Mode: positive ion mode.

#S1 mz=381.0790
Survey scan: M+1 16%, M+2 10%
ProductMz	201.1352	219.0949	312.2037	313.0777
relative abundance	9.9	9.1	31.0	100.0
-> Likely inorganic or metal-containing ion. A better scan would help confirm this. Confidence 0.78. RT 399 s. Collision energy 35.

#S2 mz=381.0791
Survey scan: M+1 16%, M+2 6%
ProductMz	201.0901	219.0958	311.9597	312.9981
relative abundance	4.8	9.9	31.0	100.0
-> Likely inorganic or metal-containing ion. A better scan would help confirm this. Confidence 0.78. RT 400 s. Collision energy 35.

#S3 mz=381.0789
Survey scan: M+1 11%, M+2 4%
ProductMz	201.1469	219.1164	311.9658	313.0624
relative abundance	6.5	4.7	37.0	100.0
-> Likely inorganic or metal-containing ion. A better scan would help confirm this. Confidence 0.78. RT 403 s. Collision energy 35.

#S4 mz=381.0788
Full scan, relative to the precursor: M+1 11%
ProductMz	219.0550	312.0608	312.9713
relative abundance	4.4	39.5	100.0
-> Likely inorganic or metal-containing ion. A better scan would help confirm this. Confidence 0.78. RT 405 s. Collision energy 35.

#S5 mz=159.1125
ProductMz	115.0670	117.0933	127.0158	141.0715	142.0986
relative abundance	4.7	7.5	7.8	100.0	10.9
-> The ion is C7H15N2O2+. A better scan would help confirm this. Some main peaks are unassigned, so the spectrum may be mixed. RT 423 s. Collision energy 35.

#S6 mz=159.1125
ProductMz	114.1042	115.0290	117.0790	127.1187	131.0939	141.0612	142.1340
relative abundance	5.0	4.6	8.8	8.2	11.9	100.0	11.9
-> The ion is C7H15N2O2+. A better scan would help confirm this. Some main peaks are unassigned, so the spectrum may be mixed. RT 427 s. Collision energy 35.

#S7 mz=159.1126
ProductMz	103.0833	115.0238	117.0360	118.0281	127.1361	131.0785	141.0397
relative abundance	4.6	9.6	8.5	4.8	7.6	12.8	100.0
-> The ion is C7H15N2O2+. A better scan would help confirm this. Some main peaks are unassigned, so the spectrum may be mixed. RT 430 s. Collision energy 35.

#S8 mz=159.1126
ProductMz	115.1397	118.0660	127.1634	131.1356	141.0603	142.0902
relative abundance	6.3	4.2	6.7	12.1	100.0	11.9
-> The ion is C7H15N2O2+. A better scan would help confirm this. Some main peaks are unassigned, so the spectrum may be mixed. RT 431 s. Collision energy 35.

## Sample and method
Species named by the depositors: Brassica oleracea var. capitata
MS platform: LTQ-FT (Thermo Fisher Scientific)
Sample: tissue: leaf; organism: Brassica oleracea var. capitata; cultivar: K7-705
Title: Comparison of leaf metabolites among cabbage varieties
